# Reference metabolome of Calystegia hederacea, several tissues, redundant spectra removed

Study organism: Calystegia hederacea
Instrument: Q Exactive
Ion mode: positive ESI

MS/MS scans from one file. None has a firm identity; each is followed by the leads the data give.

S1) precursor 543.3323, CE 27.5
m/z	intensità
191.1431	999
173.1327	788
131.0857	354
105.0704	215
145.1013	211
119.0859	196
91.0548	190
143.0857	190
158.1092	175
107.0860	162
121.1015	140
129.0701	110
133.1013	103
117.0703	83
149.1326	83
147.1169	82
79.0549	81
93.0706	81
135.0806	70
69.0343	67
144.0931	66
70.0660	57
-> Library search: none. Ranked ion formulas (unconfirmed): C32H47O7+, score 0.84. If right, neutral C32H46O7, [M+H]+. Under C32H47O7+: peaks explained: 191.1431 C13H19O+, 173.1327 C13H17+, 149.1326 C11H17+, 147.1169 C11H15+, 145.1013 C11H13+, 143.0857 C11H11+, 135.0806 C9H11O+, 133.1013 C10H13+, 131.0857 C10H11+, 129.0701 C10H9+, 121.1015 C9H13+, 119.0859 C9H11+, 117.0703 C9H9+, 107.0860 C8H11+, 105.0704 C8H9+, 93.0706 C7H9+, 91.0548 C7H7+, 79.0549 C6H7+, 69.0343 C4H5O+.

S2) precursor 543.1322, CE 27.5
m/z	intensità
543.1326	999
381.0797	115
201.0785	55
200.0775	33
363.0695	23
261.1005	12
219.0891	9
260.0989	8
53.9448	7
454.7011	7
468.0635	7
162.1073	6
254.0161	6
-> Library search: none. No confident formula. Neutral losses: C6H10O5 to 381.0797, C6H12O6 to 363.0695.

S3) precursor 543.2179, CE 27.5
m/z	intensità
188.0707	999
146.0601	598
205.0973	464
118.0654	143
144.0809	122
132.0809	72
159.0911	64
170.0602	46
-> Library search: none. Ranked ion formulas (unconfirmed): C24H35N2O12+, score 0.31. By mass alone: 144.0809 C10H10N+, 132.0809 C9H10N+, 118.0654 C8H8N+.

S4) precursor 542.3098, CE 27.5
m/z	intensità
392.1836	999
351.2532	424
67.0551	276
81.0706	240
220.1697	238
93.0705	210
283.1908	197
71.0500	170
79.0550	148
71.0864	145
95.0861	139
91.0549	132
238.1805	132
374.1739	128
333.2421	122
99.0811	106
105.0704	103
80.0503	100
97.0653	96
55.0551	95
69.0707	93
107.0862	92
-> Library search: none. No confident formula. By mass alone: 107.0862 C8H11+, 105.0704 C8H9+, 99.0811 C6H11O+, 97.0653 C6H9O+, 95.0861 C7H11+, 93.0705 C7H9+, 91.0549 C7H7+, 81.0706 C6H9+, 79.0550 C6H7+.

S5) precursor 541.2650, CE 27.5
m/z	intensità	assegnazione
275.2006	999	C18H27O2+
93.0704	268	C7H9+
257.1902	224	C18H25O+
137.0962	205	C9H13O+
121.1014	167	C9H13+
267.0901	163
293.2115	160	C18H29O3+
285.1009	158
173.1327	153	C13H17+
119.0858	142	C9H11+
91.0548	141	C7H7+
105.0703	123	C8H9+
79.0549	117	C6H7+
145.1013	113	C11H13+
107.0858	110	C8H11+
81.0706	106	C6H9+
131.0858	104	C10H11+
83.0498	98	C5H7O+
121.0649	98	C8H9O+
109.1015	97	C8H13+
67.0551	96	C5H7+
95.0862	92	C7H11+
-> Likely formula C27H40O11 ([M+H]+, ion C27H41O11+). (p = 0.78)

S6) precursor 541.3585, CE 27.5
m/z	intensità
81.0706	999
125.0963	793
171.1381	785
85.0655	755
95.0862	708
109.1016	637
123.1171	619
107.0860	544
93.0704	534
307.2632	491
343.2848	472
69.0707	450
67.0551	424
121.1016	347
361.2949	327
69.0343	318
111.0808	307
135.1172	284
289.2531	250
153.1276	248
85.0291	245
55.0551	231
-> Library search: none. No confident formula. Neutral losses: C6H12O6 to 361.2949. By mass alone: 171.1381 C10H19O2+, 153.1276 C10H17O+, 135.1172 C10H15+, 125.0963 C8H13O+, 123.1171 C9H15+, 121.1016 C9H13+, 111.0808 C7H11O+, 109.1016 C8H13+, 107.0860 C8H11+, 95.0862 C7H11+, 93.0704 C7H9+, 85.0655 C5H9O+, 85.0291 C4H5O2+, 81.0706 C6H9+.

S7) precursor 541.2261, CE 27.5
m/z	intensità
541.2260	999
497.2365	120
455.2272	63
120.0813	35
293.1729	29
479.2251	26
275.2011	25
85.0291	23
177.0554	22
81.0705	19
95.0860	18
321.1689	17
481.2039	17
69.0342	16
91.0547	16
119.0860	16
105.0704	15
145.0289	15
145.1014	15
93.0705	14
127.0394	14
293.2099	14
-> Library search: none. Ranked ion formulas (unconfirmed): C24H38NaO12+, score 0.35. Neutral losses: CO2 to 497.2365, C3H2O3 to 455.2272. By mass alone: 145.1014 C11H13+, 127.0394 C6H7O3+, 120.0813 C8H10N+, 119.0860 C9H11+, 105.0704 C8H9+, 95.0860 C7H11+, 93.0705 C7H9+, 91.0547 C7H7+, 85.0291 C4H5O2+, 81.0705 C6H9+, 69.0342 C4H5O+.

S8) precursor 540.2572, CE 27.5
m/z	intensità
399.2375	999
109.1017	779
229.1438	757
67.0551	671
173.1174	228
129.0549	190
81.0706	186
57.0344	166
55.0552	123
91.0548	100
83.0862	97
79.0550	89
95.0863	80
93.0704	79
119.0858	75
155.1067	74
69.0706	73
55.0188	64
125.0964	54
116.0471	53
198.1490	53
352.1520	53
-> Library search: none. Ranked ion formulas (unconfirmed): C23H43NO11P+, score 0.25; C28H39NNaO8+, score 0.09. By mass alone: 173.1174 C9H17O3+, 155.1067 C9H15O2+, 129.0549 C6H9O3+, 125.0964 C8H13O+, 119.0858 C9H11+, 109.1017 C8H13+, 95.0863 C7H11+, 93.0704 C7H9+, 91.0548 C7H7+, 83.0862 C6H11+, 81.0706 C6H9+, 79.0550 C6H7+, 69.0706 C5H9+.

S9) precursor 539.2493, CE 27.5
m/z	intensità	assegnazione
291.1956	999	C18H27O3+
273.1848	441	C18H25O2+
69.0343	437	C4H5O+
85.0291	406	C4H5O2+
135.0806	357	C9H11O+
127.0392	325	C6H7O3+
97.0654	303	C6H9O+
123.0808	302	C8H11O+
125.0965	297	C8H13O+
85.0655	267	C5H9O+
81.0342	245	C5H5O+
99.0809	232	C6H11O+
109.0291	211	C6H5O2+
95.0861	200	C7H11+
105.0703	193	C8H9+
107.0860	191	C8H11+
97.0290	182	C5H5O2+
119.0860	176	C9H11+
55.0552	172	C4H7+
93.0704	166	C7H9+
133.1013	162	C10H13+
87.0083	159	C3H3O3+
-> Tentative composition C27H39O11+. (p = 0.82)

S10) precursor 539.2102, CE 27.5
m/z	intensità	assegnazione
539.2098	999	precursor
495.2202	492	C23H36NaO10+ (loss of CO2)
453.2101	230	C21H34NaO9+ (loss of C3H2O3)
291.1570	162	C15H24NaO4+
319.1518	50	C16H24NaO5+
83.0498	45	C5H7O+
521.1977	44
291.1948	40	C16H28NaO3+
85.0291	36	C4H5O2+
137.0599	36	C8H9O2+
273.1458	36	C15H22NaO3+
81.0704	28	C6H9+
93.0704	27	C7H9+
273.1862	26	C18H25O2+
435.1986	26	C21H32NaO8+
95.0860	23	C7H11+
163.0733	23	C8H12NaO2+
55.0551	22	C4H7+
69.0344	22	C4H5O+
119.0857	22	C9H11+
121.1015	20	C9H13+
275.1635	19
-> Tentative composition C24H36NaO12+. (p = 0.83)

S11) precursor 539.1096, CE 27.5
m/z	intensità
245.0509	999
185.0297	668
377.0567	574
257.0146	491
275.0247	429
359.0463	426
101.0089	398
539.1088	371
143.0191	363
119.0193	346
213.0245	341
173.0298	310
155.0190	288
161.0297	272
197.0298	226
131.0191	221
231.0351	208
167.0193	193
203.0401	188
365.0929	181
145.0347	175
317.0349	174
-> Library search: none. No confident formula. Neutral losses: C6H10O5 to 377.0567, C6H12O6 to 359.0463.

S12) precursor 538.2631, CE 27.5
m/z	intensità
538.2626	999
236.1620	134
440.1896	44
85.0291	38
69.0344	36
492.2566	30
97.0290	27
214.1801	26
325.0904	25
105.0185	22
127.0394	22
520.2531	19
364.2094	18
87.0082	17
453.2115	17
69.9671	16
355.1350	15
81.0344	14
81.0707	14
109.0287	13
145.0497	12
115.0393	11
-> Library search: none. Ranked ion formulas (unconfirmed): C20H45NO13P+, score 0.42. Neutral losses: H2O to 520.2531. By mass alone: 127.0394 C6H7O3+, 115.0393 C5H7O3+, 109.0287 C6H5O2+, 105.0185 C3H5O4+, 97.0290 C5H5O2+, 87.0082 C3H3O3+, 85.0291 C4H5O2+.

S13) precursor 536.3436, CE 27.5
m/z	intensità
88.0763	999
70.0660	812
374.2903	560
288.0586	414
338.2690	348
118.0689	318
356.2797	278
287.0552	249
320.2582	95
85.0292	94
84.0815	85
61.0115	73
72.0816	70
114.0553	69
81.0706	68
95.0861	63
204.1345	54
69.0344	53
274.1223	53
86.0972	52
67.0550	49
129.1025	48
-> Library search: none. No confident formula. Neutral losses: C6H10O5 to 374.2903, C6H12O6 to 356.2797. By mass alone: 114.0553 C5H8NO2+, 95.0861 C7H11+, 88.0763 C4H10NO+, 86.0972 C5H12N+, 85.0292 C4H5O2+, 84.0815 C5H10N+, 81.0706 C6H9+.

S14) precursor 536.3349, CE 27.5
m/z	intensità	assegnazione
184.0735	999	C5H15NO4P+
86.0971	294	C5H12N+
125.0001	219	C2H6O4P+
518.3243	76	C26H49NO7P+ (loss of H2O)
60.0817	55	C3H10N+
71.0738	31
-> Likely formula C26H50NO8P ([M+H]+, ion C26H51NO8P+). Class: Glycerophospholipids. (p = 0.97)

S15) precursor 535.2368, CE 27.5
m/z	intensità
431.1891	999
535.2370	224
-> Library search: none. Ranked ion formulas (unconfirmed): C29H35N4O4S+, score 0.17.

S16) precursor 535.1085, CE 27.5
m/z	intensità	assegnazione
287.0550	999	C15H11O6+
85.0291	108	C4H5O2+
127.0392	84	C6H7O3+
81.0342	70	C5H5O+
69.0343	62	C4H5O+
109.0288	57	C6H5O2+
87.0083	47	C3H3O3+
159.0290	43	C6H7O5+
97.0290	40	C5H5O2+
153.0183	37
-> [M+H]+ of C24H22O14; probably UNII-Y21Y84KXUM, O=C(O)CC(=O)OCC1OC(Oc2c(-c3ccc(O)cc3)oc3cc(O)cc(O)c3c2=O)C(O)C(O)C1O or a near isomer. Class: Flavonoids. (p = 0.75).
Candidates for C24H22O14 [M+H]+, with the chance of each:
UNII-Y21Y84KXUM, O=C(O)CC(=O)OCC1OC(Oc2c(-c3ccc(O)cc3)oc3cc(O)cc(O)c3c2=O)C(O)C(O)C1O 0.75
something else 0.25

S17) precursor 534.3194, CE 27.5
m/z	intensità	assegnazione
184.0735	999	C5H15NO4P+
86.0971	290	C5H12N+
125.0001	197	C2H6O4P+
516.3092	65	C26H47NO7P+ (loss of H2O)
60.0817	63	C3H10N+
-> Likely the lipid PC 18:2 (C26H48NO8P, [M+H]+). (p = 0.72)

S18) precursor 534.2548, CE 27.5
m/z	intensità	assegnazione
83.0498	999	C5H7O+
95.0497	714	C6H7O+
171.1017	468	C9H15O3+
153.0912	298	C9H13O2+
221.1539	192	C14H21O2+
86.0971	183	C5H12N+
233.1538	149	C15H21O2+
85.0290	130	C4H5O2+
93.0704	120	C7H9+
81.0341	111	C5H5O+
251.1650	96	C15H23O3+
127.0392	90	C6H7O3+
55.0550	82	C4H7+
69.0343	72	C4H5O+
105.0703	67	C8H9+
135.0807	64	C9H11O+
67.0550	59	C5H7+
81.0706	59	C6H9+
91.0548	56	C7H7+
109.0288	53	C6H5O2+
133.1013	52	C10H13+
393.2127	52	C18H33O9+
-> Tentative composition C24H40NO12+. (p = 0.79).
Candidates, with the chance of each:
C#CCOCCOCCOCCOCCOCCOCCOCCOCCC(=O)ON1C(=O)CCC1=O as [M+H]+ 0.14
CC(=O)OCC1OC(OC2C=C(C)C(O)C(O)C2C(C)C)C(OC(C)=O)C(OC(C)=O)C1OC(C)=O as [M+NH4]+ 0.13
COCC1OC(OC)C(OCc2ccccc2)C(OC)C1OC1OC(C(=O)O)C(O)C(OC)C1OC as [M+NH4]+ 0.04
something else 0.69

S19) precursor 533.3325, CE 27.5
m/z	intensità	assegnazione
81.0706	999	C6H9+
95.0861	824	C7H11+
123.1171	607	C9H15+
191.1431	502	C13H19O+
305.2475	500	C20H33O2+
107.0860	481	C8H11+
69.0707	443	C5H9+
93.0705	431	C7H9+
85.0291	420	C4H5O2+
149.1327	391	C11H17+
67.0551	341	C5H7+
121.1015	323	C9H13+
109.1016	280	C8H13+
105.0703	262	C8H9+
55.0551	234	C4H7+
135.1170	211	C10H15+
79.0549	204	C6H7+
119.0858	194	C9H11+
97.0652	186	C6H9O+
69.0343	179	C4H5O+
97.1019	171	C7H13+
83.0499	160	C5H7O+
-> Tentative composition C27H49O10+. (p = 0.57)

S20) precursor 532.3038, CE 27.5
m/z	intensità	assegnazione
184.0735	999	C5H15NO4P+
86.0971	325	C5H12N+
125.0001	222	C2H6O4P+
60.0817	69	C3H10N+
532.3037	69	precursor
104.1075	40	C5H14NO+
71.0738	34
98.9847	31
-> A weak lead: PC 18:3, C26H46NO8P, [M+H]+. (p = 0.52)

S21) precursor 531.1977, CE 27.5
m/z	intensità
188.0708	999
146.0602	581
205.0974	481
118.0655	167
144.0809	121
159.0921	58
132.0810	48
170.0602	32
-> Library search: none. Ranked ion formulas (unconfirmed): C26H31N2O10+, score 0.71. Under C26H31N2O10+: main product ions: 205.0974 C11H13N2O2+, 188.0708 C11H10NO2+, 159.0921 C10H11N2+, 146.0602 C9H8NO+, 144.0809 C10H10N+, 132.0810 C9H10N+, 118.0655 C8H8N+.

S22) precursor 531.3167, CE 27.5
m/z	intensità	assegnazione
351.2531	999	C21H35O4+
179.1433	318	C12H19O+
277.2166	300	C18H29O2+
93.0705	252	C7H9+
81.0706	242	C6H9+
67.0551	201	C5H7+
79.0549	192	C6H7+
107.0860	163	C8H11+
95.0862	155	C7H11+
71.0864	153	C5H11+
91.0548	149	C7H7+
121.1019	131	C9H13+
99.0810	109	C6H11O+
135.1169	105	C10H15+
105.0705	97	C8H9+
119.0857	80	C9H11+
69.0706	73	C5H9+
151.1118	71	C10H15O+
55.0551	68	C4H7+
57.0343	67	C3H5O+
97.0653	63	C6H9O+
133.1016	63	C10H13+
-> A weak lead: MGMG 18:3;O, C27H46O10, [M+H]+. (p = 0.54)
